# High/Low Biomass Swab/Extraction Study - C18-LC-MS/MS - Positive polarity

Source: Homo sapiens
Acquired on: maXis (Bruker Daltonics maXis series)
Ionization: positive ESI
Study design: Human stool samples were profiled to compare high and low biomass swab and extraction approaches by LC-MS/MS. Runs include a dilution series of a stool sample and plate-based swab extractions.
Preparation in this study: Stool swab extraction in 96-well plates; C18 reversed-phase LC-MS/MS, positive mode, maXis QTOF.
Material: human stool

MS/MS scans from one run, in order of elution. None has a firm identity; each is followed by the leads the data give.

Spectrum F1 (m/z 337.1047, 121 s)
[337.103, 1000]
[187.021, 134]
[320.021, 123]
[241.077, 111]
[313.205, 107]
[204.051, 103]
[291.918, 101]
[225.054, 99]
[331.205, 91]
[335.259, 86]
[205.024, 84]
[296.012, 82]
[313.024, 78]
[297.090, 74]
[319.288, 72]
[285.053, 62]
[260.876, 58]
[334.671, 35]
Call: Best ion formula, uncertain: C18H18NaO5+. Another ion of the same compound would help confirm this.

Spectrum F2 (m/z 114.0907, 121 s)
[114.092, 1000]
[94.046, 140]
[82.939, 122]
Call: Best ion formula, uncertain: C6H12NO+. A better scan would help confirm this.

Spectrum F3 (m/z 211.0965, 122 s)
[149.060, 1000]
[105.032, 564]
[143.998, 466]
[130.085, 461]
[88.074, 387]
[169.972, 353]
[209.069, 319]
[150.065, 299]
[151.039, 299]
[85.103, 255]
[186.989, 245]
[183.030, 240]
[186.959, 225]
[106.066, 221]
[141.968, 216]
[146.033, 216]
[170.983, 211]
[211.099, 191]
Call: Best ion formula, uncertain: C11H15O4+. Much of the strong signal is not assigned to this ion.

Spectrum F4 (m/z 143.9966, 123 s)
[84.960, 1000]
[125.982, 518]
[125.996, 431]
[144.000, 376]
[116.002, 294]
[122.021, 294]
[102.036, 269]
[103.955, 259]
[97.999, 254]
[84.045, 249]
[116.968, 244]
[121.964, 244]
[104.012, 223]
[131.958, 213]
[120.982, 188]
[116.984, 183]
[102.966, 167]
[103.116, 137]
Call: Likely inorganic or metal-containing ion. A better scan would help confirm this.

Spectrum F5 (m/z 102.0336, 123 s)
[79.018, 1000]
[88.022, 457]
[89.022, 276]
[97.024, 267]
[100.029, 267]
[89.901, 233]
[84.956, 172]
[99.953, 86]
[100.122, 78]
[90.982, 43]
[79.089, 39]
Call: No confident formula. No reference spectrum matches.

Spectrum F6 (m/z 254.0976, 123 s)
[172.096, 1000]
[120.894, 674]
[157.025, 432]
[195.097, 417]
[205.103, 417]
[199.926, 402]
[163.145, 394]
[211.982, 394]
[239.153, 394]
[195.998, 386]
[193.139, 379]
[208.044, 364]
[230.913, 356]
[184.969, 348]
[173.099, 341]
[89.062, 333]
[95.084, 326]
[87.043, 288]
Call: By mass alone: 87.043 C4H7O2+. No confident formula. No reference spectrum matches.

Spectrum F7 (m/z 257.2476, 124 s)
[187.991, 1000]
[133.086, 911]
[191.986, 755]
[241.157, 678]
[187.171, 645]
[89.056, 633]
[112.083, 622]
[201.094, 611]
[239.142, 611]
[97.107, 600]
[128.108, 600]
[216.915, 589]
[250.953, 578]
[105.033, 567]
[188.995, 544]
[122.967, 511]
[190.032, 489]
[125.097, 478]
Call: Best ion formula, uncertain: C16H33O2+. A better scan would help confirm this. Much of the strong signal is not assigned to this ion.

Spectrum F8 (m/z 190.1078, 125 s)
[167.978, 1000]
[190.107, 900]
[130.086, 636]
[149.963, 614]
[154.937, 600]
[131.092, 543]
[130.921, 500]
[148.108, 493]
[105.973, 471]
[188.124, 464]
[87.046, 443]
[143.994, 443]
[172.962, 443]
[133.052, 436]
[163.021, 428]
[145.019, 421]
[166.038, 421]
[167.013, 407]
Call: Best ion formula, uncertain: C8H16NO4+. Much of the strong signal is not assigned to this ion.

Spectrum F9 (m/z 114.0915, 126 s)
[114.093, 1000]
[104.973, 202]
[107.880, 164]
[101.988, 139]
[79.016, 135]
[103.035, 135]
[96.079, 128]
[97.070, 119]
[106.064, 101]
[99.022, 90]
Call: Ion formula C6H12NO+; adduct and structure open.

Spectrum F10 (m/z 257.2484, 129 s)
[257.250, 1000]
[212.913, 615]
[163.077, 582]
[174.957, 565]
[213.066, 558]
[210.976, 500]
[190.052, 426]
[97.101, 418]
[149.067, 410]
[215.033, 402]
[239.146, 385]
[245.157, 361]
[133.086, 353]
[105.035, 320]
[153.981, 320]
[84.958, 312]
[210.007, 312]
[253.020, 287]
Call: Best ion formula, uncertain: C16H33O2+. A better scan would help confirm this. Much of the strong signal is not assigned to this ion.

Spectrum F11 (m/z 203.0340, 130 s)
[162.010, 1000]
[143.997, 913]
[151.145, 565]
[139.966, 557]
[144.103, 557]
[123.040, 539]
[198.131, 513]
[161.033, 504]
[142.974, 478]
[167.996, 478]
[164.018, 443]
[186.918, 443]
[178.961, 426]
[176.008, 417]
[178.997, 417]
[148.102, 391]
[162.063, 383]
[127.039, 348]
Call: Precursor loses H2O + NH3 to 167.996. No confident formula. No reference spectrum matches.

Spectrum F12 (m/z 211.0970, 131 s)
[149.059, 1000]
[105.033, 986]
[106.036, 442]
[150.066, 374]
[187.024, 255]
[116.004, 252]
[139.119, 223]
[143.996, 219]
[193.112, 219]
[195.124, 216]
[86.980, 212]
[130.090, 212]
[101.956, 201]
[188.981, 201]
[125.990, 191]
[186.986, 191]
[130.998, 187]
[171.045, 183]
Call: Best ion formula, uncertain: C11H15O4+. Much of the strong signal is not assigned to this ion.

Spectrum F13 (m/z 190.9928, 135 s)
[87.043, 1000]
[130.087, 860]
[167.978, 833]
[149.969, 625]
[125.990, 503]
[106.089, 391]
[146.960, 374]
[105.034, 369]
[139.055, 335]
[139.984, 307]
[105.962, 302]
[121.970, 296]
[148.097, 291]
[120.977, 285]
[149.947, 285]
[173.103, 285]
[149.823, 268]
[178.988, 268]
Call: No confident formula. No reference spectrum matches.

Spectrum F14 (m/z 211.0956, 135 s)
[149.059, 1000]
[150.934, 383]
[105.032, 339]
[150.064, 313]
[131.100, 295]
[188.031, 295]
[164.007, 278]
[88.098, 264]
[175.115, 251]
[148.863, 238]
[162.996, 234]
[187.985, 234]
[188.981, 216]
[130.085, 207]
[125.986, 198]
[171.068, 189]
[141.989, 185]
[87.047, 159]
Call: Ion formula C11H15O4+; adduct and structure open. A better scan would help confirm this. Much of the strong signal is not assigned to this ion.

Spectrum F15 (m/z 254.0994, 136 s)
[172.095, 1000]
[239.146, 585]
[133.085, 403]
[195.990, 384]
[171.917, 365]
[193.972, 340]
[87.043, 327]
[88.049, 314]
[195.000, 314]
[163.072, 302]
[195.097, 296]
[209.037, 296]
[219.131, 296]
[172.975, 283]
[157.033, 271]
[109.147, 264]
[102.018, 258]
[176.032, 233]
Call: Best ion formula, uncertain: C10H17NNaO5+. Another ion of the same compound would help confirm this. Much of the strong signal is not assigned to this ion.

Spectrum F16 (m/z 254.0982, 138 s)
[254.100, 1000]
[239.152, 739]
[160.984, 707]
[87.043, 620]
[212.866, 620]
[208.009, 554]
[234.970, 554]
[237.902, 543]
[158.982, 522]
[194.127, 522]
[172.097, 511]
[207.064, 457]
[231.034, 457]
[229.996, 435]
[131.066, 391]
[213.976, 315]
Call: Best ion formula, uncertain: C10H17NNaO5+. Another ion of the same compound would help confirm this. Much of the strong signal is not assigned to this ion.

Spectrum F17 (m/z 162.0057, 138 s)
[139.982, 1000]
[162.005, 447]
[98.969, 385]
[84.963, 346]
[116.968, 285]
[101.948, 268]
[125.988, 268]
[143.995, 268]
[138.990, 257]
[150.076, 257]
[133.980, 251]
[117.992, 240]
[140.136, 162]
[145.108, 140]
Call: Precursor loses H2O to 143.995. No confident formula. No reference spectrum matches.

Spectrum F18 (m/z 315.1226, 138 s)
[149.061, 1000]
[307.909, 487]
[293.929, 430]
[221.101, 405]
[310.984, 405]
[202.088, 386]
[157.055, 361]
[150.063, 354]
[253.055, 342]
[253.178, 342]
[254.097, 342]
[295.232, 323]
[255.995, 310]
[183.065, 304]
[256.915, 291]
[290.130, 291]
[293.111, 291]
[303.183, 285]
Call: Best ion formula, uncertain: C18H19O5+. A better scan would help confirm this. Much of the strong signal is not assigned to this ion.

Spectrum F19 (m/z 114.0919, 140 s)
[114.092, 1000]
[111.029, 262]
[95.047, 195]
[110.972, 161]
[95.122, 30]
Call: Best ion formula, uncertain: C6H12NO+.

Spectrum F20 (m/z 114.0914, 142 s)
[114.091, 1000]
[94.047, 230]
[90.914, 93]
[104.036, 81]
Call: Best ion formula, uncertain: C6H12NO+.

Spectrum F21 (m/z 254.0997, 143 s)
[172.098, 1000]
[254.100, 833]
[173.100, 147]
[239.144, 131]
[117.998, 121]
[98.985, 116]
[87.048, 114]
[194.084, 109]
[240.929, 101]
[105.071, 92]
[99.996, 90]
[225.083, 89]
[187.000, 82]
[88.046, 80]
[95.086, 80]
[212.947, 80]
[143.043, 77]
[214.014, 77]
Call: Best ion formula, uncertain: C10H17NNaO5+. Another ion of the same compound would help confirm this.
Fragment ions: 95.086 = C7H11+ loss of C3H6NNaO5 | 105.071 = C8H9+ loss of C2H8NNaO5 | 172.098 = C8H14NO3+ loss of C2H3NaO2 | 254.100 = C10H17NNaO5+ precursor

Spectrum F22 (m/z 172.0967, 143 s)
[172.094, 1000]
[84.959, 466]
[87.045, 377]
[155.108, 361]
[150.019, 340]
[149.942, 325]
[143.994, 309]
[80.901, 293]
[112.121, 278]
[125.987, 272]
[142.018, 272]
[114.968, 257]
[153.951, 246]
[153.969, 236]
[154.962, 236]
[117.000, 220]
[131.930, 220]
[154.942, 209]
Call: By mass alone: 87.045 C4H7O2+. No confident formula. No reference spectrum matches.

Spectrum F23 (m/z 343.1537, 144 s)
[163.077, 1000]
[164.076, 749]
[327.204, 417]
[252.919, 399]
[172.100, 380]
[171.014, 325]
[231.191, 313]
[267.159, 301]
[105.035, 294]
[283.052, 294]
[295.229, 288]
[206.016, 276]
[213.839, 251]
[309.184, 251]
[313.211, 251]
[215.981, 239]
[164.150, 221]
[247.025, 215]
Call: Best ion formula, uncertain: C20H23O5+. A better scan would help confirm this. Much of the strong signal is not assigned to this ion.

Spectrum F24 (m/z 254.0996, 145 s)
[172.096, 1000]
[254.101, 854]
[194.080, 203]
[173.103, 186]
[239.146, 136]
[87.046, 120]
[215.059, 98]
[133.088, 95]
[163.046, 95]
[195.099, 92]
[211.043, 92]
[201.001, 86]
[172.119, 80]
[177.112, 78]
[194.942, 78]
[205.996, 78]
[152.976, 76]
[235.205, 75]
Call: Best ion formula, uncertain: C10H17NNaO5+. Another ion of the same compound would help confirm this.
Fragment ions: 87.046 = C4H7O2+ loss of C6H10NNaO3 | 177.112 = C8H17O4+ loss of C2NNaO | 194.080 = C8H13NNaO3+ loss of C2H4O2 | 195.099 = C9H16NaO3+ loss of CHNO2 | 254.101 = C10H17NNaO5+ precursor

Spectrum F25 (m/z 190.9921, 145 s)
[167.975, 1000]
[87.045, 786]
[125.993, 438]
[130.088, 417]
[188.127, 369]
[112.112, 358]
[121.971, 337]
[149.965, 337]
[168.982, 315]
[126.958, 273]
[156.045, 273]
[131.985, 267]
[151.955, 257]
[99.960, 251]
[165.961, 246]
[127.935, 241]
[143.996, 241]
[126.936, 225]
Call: No confident formula. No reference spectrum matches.
